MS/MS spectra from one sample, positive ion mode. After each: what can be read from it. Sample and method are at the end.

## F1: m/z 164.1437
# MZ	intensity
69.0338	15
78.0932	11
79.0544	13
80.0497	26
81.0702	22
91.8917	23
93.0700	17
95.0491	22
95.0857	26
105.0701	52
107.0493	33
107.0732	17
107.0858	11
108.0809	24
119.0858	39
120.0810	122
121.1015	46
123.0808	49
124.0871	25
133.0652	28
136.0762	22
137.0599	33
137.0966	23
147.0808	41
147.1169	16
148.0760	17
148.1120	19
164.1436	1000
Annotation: Ion C11H18N+, likely [M+H]+ of C11H17N; structure open. It comes off at 2.4 min.
Peak assignments: m/z 79.0544 C6H7+; m/z 80.0497 C5H6N+; m/z 81.0702 C6H9+; m/z 93.0700 C7H9+; m/z 95.0857 C7H11+; m/z 105.0701 C8H9+; m/z 107.0858 C8H11+; m/z 108.0809 C7H10N+; m/z 119.0858 C9H11+; m/z 120.0810 C8H10N+; m/z 121.1015 C9H13+; m/z 147.1169 C11H15+; m/z 148.1120 C10H14N+; m/z 164.1436 precursor

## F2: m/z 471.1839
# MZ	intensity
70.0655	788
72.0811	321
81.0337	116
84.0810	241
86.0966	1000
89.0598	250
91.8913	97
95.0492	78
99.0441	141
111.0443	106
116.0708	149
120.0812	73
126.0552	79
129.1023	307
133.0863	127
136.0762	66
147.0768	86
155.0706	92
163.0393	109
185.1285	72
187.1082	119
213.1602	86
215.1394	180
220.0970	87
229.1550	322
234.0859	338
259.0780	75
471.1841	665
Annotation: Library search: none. Tentative formulas, best first: C18H27N6O9+ (97% of fragment height). By mass alone: 155.0706 C8H11O3+, 147.0768 C5H11N2O3+, 136.0762 C8H10NO+, 133.0863 C6H13O3+, 129.1023 C6H13N2O+, 126.0552 C6H8NO2+, 120.0812 C8H10N+, 116.0708 C5H10NO2+, 111.0443 C6H7O2+, 99.0441 C5H7O2+, 95.0492 C6H7O+, 89.0598 C4H9O2+, 86.0966 C5H12N+, 84.0810 C5H10N+, 81.0337 C5H5O+, 72.0811 C4H10N+, 70.0655 C4H8N+. Often a marker: 89.0598 (polyethylene glycol unit), 86.0966 (leucine or isoleucine immonium), 84.0810 (lysine or pipecolate immonium); isomers are possible. It comes off at 2.4 min.

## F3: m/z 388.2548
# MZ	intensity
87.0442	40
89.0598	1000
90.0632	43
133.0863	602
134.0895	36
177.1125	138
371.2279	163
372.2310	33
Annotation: [M+NH4]+ of C16H34O9, probably Octaethylene glycol, OCCOCCOCCOCCOCCOCCOCCOCCO. It comes off at 2.4 min.
Peak assignments: m/z 87.0442 C4H7O2+; m/z 89.0598 C4H9O2+; m/z 133.0863 C6H13O3+; m/z 177.1125 C8H17O4+; m/z 371.2279 C16H35O9+
Candidates for C16H34O9 [M+NH4]+, with the chance of each: Octaethylene glycol, OCCOCCOCCOCCOCCOCCOCCOCCO, p=0.89; something else, p=0.11

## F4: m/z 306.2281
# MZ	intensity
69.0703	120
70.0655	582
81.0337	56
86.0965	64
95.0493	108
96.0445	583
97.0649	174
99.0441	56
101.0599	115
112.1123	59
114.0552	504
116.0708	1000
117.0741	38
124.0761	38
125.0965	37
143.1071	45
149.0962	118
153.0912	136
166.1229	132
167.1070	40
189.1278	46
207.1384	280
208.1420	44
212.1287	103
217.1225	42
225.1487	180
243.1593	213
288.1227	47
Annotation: Ion formula probably C15H32NO5+. A better scan would help confirm this. It comes off at 2.4 min.
Peak assignments: m/z 69.0703 C5H9+; m/z 81.0337 C5H5O+; m/z 95.0493 C6H7O+; m/z 97.0649 C6H9O+; m/z 99.0441 C5H7O2+; m/z 101.0599 C5H9O2+; m/z 143.1071 C8H15O2+; m/z 149.0962 C10H13O+; m/z 153.0912 C9H13O2+; m/z 166.1229 C10H16NO+; m/z 167.1070 C10H15O2+; m/z 189.1278 C13H17O+; m/z 207.1384 C13H19O2+; m/z 225.1487 C13H21O3+; m/z 243.1593 C13H23O4+

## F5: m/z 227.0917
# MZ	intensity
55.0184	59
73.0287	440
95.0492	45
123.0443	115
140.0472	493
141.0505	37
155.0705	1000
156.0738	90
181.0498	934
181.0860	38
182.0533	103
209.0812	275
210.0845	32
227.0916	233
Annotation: [M+H]+ of C11H14O5, probably COc1cc(C(=O)CCO)cc(OC)c1O. It comes off at 2.4 min.
Peak assignments: m/z 55.0184 C3H3O+; m/z 73.0287 C3H5O2+; m/z 95.0492 C6H7O+; m/z 123.0443 C7H7O2+; m/z 140.0472 C7H8O3+•; m/z 155.0705 C8H11O3+; m/z 181.0498 C9H9O4+; m/z 209.0812 C11H13O4+; m/z 227.0916 precursor
Candidates for C11H14O5 [M+H]+, with the chance of each: COc1cc(C(=O)CCO)cc(OC)c1O, p=0.73; something else, p=0.27

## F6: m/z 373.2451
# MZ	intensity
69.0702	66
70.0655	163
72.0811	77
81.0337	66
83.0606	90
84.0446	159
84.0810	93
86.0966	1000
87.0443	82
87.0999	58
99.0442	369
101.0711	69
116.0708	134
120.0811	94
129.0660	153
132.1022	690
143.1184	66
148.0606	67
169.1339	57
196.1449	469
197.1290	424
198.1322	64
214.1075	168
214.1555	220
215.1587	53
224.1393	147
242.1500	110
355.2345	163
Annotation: [M+H]+ of C17H32N4O5; a weak lead is Gln-Leu-Ile, CCC(C)C(NC(=O)C(CC(C)C)NC(=O)C(N)CCC(N)=O)C(=O)O or something close to it. It comes off at 2.4 min.
Peak assignments: m/z 69.0702 C5H9+; m/z 70.0655 C4H8N+; m/z 72.0811 C4H10N+; m/z 81.0337 C5H5O+; m/z 83.0606 C4H7N2+; m/z 84.0446 C4H6NO+; m/z 84.0810 C5H10N+; m/z 86.0966 C5H12N+; m/z 87.0443 C4H7O2+; m/z 99.0442 C5H7O2+; m/z 101.0711 C4H9N2O+; m/z 116.0708 C5H10NO2+; m/z 120.0811 C8H10N+; m/z 129.0660 C5H9N2O2+; m/z 132.1022 C6H14NO2+; m/z 143.1184 C7H15N2O+; m/z 148.0606 C5H10NO4+; m/z 169.1339 C9H17N2O+; m/z 196.1449 C10H18N3O+; m/z 197.1290 C10H17N2O2+; m/z 214.1075 C10H16NO4+; m/z 214.1555 C10H20N3O2+; m/z 224.1393 C11H18N3O2+; m/z 242.1500 C11H20N3O3+; m/z 355.2345 C17H31N4O4+
Candidates for C17H32N4O5 [M+H]+, with the chance of each: Gln-Ile-Leu, CCC(C)C(NC(=O)C(N)CCC(N)=O)C(=O)NC(CC(C)C)C(=O)O, p=0.08; Gln-Leu-Ile, CCC(C)C(NC(=O)C(CC(C)C)NC(=O)C(N)CCC(N)=O)C(=O)O, p=0.05; Gln-Leu-Leu, CC(C)CC(NC(=O)C(CC(C)C)NC(=O)C(N)CCC(N)=O)C(=O)O, p=0.05; something else, p=0.82

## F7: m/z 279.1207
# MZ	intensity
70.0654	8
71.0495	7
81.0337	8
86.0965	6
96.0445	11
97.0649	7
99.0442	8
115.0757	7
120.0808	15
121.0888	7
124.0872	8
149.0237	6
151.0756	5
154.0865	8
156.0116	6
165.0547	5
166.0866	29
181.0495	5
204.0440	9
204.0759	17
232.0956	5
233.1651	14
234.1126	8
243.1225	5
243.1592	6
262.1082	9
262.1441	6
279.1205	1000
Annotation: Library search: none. Tentative formulas, best first: C11H15N6O3+ (71% of fragment height). By mass alone: 154.0865 C8H12NO2+, 124.0872 C6H10N3+, 120.0808 C8H10N+, 115.0757 C6H11O2+, 99.0442 C5H7O2+, 97.0649 C6H9O+, 96.0445 C5H6NO+, 86.0965 C5H12N+, 81.0337 C5H5O+, 71.0495 C4H7O+, 70.0654 C4H8N+. Often a marker: 120.0808 (phenylalanine immonium), 86.0965 (leucine or isoleucine immonium), 70.0654 (proline immonium); isomers are possible. It comes off at 2.4 min.

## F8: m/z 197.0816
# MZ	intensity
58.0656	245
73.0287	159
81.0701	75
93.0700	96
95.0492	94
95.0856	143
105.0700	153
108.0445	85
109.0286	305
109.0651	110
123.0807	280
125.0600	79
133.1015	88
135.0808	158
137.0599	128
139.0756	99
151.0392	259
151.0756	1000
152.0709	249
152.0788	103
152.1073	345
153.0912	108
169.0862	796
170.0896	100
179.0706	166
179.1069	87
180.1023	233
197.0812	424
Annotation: [M+H]+ of C10H12O4, probably Cantharidin, CC12C(=O)OC(=O)C1(C)C1CCC2O1. It comes off at 2.4 min.
Peak assignments: m/z 73.0287 C3H5O2+; m/z 81.0701 C6H9+; m/z 93.0700 C7H9+; m/z 95.0492 C6H7O+; m/z 95.0856 C7H11+; m/z 105.0700 C8H9+; m/z 109.0286 C6H5O2+; m/z 109.0651 C7H9O+; m/z 123.0807 C8H11O+; m/z 125.0600 C7H9O2+; m/z 135.0808 C9H11O+; m/z 137.0599 C8H9O2+; m/z 139.0756 C8H11O2+; m/z 151.0392 C8H7O3+; m/z 151.0756 C9H11O2+; m/z 153.0912 C9H13O2+; m/z 169.0862 C9H13O3+; m/z 179.0706 C10H11O3+; m/z 197.0812 precursor
Candidates for C10H12O4 [M+H]+, with the chance of each: Cantharidin, CC12C(=O)OC(=O)C1(C)C1CCC2O1, p=0.77; something else, p=0.23

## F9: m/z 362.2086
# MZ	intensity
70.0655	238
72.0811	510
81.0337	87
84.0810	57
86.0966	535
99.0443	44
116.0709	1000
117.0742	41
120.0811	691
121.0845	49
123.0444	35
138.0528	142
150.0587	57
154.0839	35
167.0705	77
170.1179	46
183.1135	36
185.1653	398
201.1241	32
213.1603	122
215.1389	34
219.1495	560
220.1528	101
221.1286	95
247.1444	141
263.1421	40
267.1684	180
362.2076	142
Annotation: [M+H]+ of C19H27N3O4; a weak lead is Val-Phe-Pro, CC(C)C(N)C(=O)NC(Cc1ccccc1)C(=O)N1CCCC1C(=O)O or something close to it. It comes off at 2.4 min.
Peak assignments: m/z 70.0655 C4H8N+; m/z 72.0811 C4H10N+; m/z 81.0337 C5H5O+; m/z 84.0810 C5H10N+; m/z 86.0966 C5H12N+; m/z 99.0443 C5H7O2+; m/z 116.0709 C5H10NO2+; m/z 120.0811 C8H10N+; m/z 167.0705 C9H11O3+; m/z 170.1179 C9H16NO2+; m/z 185.1653 C10H21N2O+; m/z 213.1603 C11H21N2O2+; m/z 219.1495 C13H19N2O+; m/z 221.1286 C12H17N2O2+; m/z 247.1444 C14H19N2O2+; m/z 362.2076 precursor
Candidates for C19H27N3O4 [M+H]+, with the chance of each: Val-Phe-Pro, CC(C)C(N)C(=O)NC(Cc1ccccc1)C(=O)N1CCCC1C(=O)O, p=0.43; something else, p=0.57

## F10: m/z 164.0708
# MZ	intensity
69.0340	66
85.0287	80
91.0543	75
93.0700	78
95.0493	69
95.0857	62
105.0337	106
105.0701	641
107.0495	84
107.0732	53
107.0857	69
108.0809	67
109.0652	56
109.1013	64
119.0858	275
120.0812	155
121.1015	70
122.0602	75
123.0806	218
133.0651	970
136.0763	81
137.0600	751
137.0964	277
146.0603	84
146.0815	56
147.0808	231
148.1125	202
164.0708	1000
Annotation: The ion is C9H10NO2+. May be an in-source fragment. It comes off at 2.4 min.

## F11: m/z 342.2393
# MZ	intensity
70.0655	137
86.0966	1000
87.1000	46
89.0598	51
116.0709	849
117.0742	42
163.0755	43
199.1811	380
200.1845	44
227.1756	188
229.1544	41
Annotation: [M+H]+ of C17H31N3O4; a weak lead is Ile-Ile-Pro, CCC(C)C(N)C(=O)NC(C(=O)N1CCCC1C(=O)O)C(C)CC or something close to it. It comes off at 2.4 min.
Peak assignments: m/z 70.0655 C4H8N+; m/z 86.0966 C5H12N+; m/z 116.0709 C5H10NO2+; m/z 163.0755 C10H11O2+; m/z 199.1811 C11H23N2O+; m/z 227.1756 C12H23N2O2+; m/z 229.1544 C11H21N2O3+
Candidates for C17H31N3O4 [M+H]+, with the chance of each: Ile-Ile-Pro, CCC(C)C(N)C(=O)NC(C(=O)N1CCCC1C(=O)O)C(C)CC, p=0.25; Ile-Leu-Pro, CCC(C)C(N)C(=O)NC(CC(C)C)C(=O)N1CCCC1C(=O)O, p=0.08; Leu-Ile-Pro, CCC(C)C(NC(=O)C(N)CC(C)C)C(=O)N1CCCC1C(=O)O, p=0.05; Leu-Leu-Pro, CC(C)CC(N)C(=O)NC(CC(C)C)C(=O)N1CCCC1C(=O)O, p=0.05; something else, p=0.57

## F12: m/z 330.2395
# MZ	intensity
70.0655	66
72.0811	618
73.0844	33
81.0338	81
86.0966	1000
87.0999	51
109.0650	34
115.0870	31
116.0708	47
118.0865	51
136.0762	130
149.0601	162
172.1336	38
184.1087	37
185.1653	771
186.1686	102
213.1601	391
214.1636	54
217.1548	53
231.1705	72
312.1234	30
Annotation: Ion C16H32N3O4+, likely [M+H]+ of C16H31N3O4; structure open. It comes off at 2.4 min.
Peak assignments: m/z 70.0655 C4H8N+; m/z 72.0811 C4H10N+; m/z 81.0338 C5H5O+; m/z 86.0966 C5H12N+; m/z 116.0708 C5H10NO2+; m/z 118.0865 C5H12NO2+; m/z 136.0762 C8H10NO+; m/z 149.0601 C9H9O2+; m/z 185.1653 C10H21N2O+; m/z 213.1601 C11H21N2O2+; m/z 217.1548 C10H21N2O3+; m/z 231.1705 C11H23N2O3+
Candidates for C16H31N3O4 [M+H]+, with the chance of each: Leu-Val-Val, CC(C)CC(N)C(=O)NC(C(=O)NC(C(=O)O)C(C)C)C(C)C, p=0.11; Ile-Val-Val, CCC(C)C(N)C(=O)NC(C(=O)NC(C(=O)O)C(C)C)C(C)C, p=0.05; Val-Ile-Val, CCC(C)C(NC(=O)C(N)C(C)C)C(=O)NC(C(=O)O)C(C)C, p=0.05; Val-Leu-Val, CC(C)CC(NC(=O)C(N)C(C)C)C(=O)NC(C(=O)O)C(C)C, p=0.03; something else, p=0.76

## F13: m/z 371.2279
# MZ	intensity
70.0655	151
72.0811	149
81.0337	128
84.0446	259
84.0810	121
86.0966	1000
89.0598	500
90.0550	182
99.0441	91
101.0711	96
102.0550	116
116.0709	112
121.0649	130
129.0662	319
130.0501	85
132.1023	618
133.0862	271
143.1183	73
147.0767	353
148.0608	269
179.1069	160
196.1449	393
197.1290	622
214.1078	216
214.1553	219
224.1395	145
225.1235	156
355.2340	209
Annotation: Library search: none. No formula scored well. By mass alone: 148.0608 C5H10NO4+, 147.0767 C5H11N2O3+, 143.1183 C7H15N2O+, 133.0862 C6H13O3+, 132.1023 C6H14NO2+, 130.0501 C5H8NO3+, 129.0662 C5H9N2O2+, 121.0649 C8H9O+, 116.0709 C5H10NO2+, 102.0550 C4H8NO2+, 101.0711 C4H9N2O+, 99.0441 C5H7O2+, 90.0550 C3H8NO2+, 89.0598 C4H9O2+, 86.0966 C5H12N+, 84.0810 C5H10N+, 84.0446 C4H6NO+, 81.0337 C5H5O+, 72.0811 C4H10N+, 70.0655 C4H8N+. Often a marker: 133.0862 (polyethylene glycol unit), 89.0598 (polyethylene glycol unit), 86.0966 (leucine or isoleucine immonium); isomers are possible. It comes off at 2.4 min.

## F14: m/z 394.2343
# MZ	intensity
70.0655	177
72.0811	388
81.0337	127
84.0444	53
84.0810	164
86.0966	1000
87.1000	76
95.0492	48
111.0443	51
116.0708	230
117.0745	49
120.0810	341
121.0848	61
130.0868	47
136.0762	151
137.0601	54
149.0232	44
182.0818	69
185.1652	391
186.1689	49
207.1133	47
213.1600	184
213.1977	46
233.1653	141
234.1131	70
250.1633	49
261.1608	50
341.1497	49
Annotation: Ion C20H32N3O5+, likely [M+H]+ of C20H31N3O5; structure open. It comes off at 2.4 min.
Peak assignments: m/z 70.0655 C4H8N+; m/z 72.0811 C4H10N+; m/z 81.0337 C5H5O+; m/z 84.0444 C4H6NO+; m/z 84.0810 C5H10N+; m/z 86.0966 C5H12N+; m/z 95.0492 C6H7O+; m/z 111.0443 C6H7O2+; m/z 116.0708 C5H10NO2+; m/z 120.0810 C8H10N+; m/z 130.0868 C6H12NO2+; m/z 136.0762 C8H10NO+; m/z 137.0601 C8H9O2+; m/z 149.0232 C8H5O3+; m/z 182.0818 C9H12NO3+; m/z 185.1652 C10H21N2O+; m/z 207.1133 C11H15N2O2+; m/z 213.1600 C11H21N2O2+; m/z 233.1653 C14H21N2O+; m/z 234.1131 C13H16NO3+; m/z 261.1608 C15H21N2O2+
Candidates for C20H31N3O5 [M+H]+, with the chance of each: Ile-Val-Tyr, CCC(C)C(N)C(=O)NC(C(=O)NC(Cc1ccc(O)cc1)C(=O)O)C(C)C, p=0.06; Val-Ile-Tyr, CCC(C)C(NC(=O)C(N)C(C)C)C(=O)NC(Cc1ccc(O)cc1)C(=O)O, p=0.05; something else, p=0.89

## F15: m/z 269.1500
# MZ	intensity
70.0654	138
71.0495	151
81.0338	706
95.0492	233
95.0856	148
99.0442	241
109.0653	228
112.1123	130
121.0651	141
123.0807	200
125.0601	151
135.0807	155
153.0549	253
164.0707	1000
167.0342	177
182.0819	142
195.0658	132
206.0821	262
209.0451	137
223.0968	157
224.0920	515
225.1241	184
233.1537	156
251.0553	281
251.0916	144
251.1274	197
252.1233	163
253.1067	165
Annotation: Ion formula probably C13H21N2O4+. It comes off at 2.4 min.
Peak assignments: m/z 70.0654 C4H8N+; m/z 71.0495 C4H7O+; m/z 81.0338 C5H5O+; m/z 95.0492 C6H7O+; m/z 95.0856 C7H11+; m/z 99.0442 C5H7O2+; m/z 109.0653 C7H9O+; m/z 112.1123 C7H14N+; m/z 121.0651 C8H9O+; m/z 123.0807 C8H11O+; m/z 125.0601 C7H9O2+; m/z 135.0807 C9H11O+; m/z 153.0549 C8H9O3+; m/z 164.0707 C9H10NO2+; m/z 167.0342 C8H7O4+; m/z 182.0819 C9H12NO3+; m/z 195.0658 C10H11O4+; m/z 206.0821 C11H12NO3+; m/z 223.0968 C12H15O4+; m/z 224.0920 C11H14NO4+; m/z 225.1241 C11H17N2O3+; m/z 252.1233 C13H18NO4+

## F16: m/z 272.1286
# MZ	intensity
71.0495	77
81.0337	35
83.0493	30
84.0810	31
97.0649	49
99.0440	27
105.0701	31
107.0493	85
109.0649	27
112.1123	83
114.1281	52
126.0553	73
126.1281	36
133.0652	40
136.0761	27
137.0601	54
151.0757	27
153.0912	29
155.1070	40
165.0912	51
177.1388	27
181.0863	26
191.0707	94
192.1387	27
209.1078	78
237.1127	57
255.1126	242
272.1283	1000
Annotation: Ion formula probably C16H18NO3+. It comes off at 2.4 min.
Peak assignments: m/z 71.0495 C4H7O+; m/z 81.0337 C5H5O+; m/z 83.0493 C5H7O+; m/z 84.0810 C5H10N+; m/z 97.0649 C6H9O+; m/z 99.0440 C5H7O2+; m/z 105.0701 C8H9+; m/z 107.0493 C7H7O+; m/z 109.0649 C7H9O+; m/z 126.0553 C6H8NO2+; m/z 133.0652 C9H9O+; m/z 136.0761 C8H10NO+; m/z 137.0601 C8H9O2+; m/z 151.0757 C9H11O2+; m/z 153.0912 C9H13O2+; m/z 165.0912 C10H13O2+; m/z 181.0863 C10H13O3+; m/z 191.0707 C11H11O3+; m/z 272.1283 precursor

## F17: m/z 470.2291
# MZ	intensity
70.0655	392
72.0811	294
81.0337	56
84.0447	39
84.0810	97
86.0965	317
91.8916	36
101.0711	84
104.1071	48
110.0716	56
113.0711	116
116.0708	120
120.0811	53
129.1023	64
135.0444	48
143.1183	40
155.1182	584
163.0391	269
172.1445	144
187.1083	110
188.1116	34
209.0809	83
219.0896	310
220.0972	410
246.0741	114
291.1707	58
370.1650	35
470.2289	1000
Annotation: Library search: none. Tentative formulas, best first: C25H32N3O6+ (96% of fragment height). The first would be C25H31N3O6 as [M+H]+. Assuming C25H32N3O6+: fragment formulas: 370.1650 C21H24NO5+, 291.1707 C16H23N2O3+, 220.0972 C12H14NO3+, 209.0809 C11H13O4+, 187.1083 C8H15N2O3+, 172.1445 C8H18N3O+, 163.0391 C9H7O3+, 155.1182 C8H15N2O+, 143.1183 C7H15N2O+, 135.0444 C8H7O2+, 129.1023 C6H13N2O+, 120.0811 C8H10N+, 116.0708 C5H10NO2+, 113.0711 C5H9N2O+, 110.0716 C5H8N3+, 104.1071 C5H14NO+, 101.0711 C4H9N2O+, 86.0965 C5H12N+, 84.0810 C5H10N+, 84.0447 C4H6NO+, 81.0337 C5H5O+, 72.0811 C4H10N+, 70.0655 C4H8N+. It comes off at 2.4 min.

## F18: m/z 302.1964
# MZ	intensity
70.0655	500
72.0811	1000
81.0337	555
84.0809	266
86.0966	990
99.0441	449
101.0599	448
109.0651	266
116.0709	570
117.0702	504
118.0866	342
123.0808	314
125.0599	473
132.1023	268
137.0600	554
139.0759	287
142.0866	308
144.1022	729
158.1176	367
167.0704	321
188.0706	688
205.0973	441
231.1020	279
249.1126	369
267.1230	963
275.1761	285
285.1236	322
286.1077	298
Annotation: Ion formula probably C15H28NO5+. It comes off at 2.4 min.
Peak assignments: m/z 70.0655 C4H8N+; m/z 72.0811 C4H10N+; m/z 81.0337 C5H5O+; m/z 84.0809 C5H10N+; m/z 86.0966 C5H12N+; m/z 99.0441 C5H7O2+; m/z 101.0599 C5H9O2+; m/z 109.0651 C7H9O+; m/z 116.0709 C5H10NO2+; m/z 117.0702 C9H9+; m/z 118.0866 C5H12NO2+; m/z 123.0808 C8H11O+; m/z 125.0599 C7H9O2+; m/z 132.1023 C6H14NO2+; m/z 137.0600 C8H9O2+; m/z 139.0759 C8H11O2+; m/z 142.0866 C7H12NO2+; m/z 144.1022 C7H14NO2+; m/z 158.1176 C8H16NO2+

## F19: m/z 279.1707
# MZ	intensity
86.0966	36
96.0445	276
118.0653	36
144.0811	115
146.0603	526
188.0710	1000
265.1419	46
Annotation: The ion is C15H23N2O3+. A better scan would help confirm this. Much of the strong signal is not assigned to this ion. It comes off at 2.4 min.

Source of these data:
Organism: Homo sapiens
Instrument: Q Exactive
Study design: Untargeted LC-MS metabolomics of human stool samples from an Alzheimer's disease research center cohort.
Material: stool
Project: U19 Stanford ADRC Samples
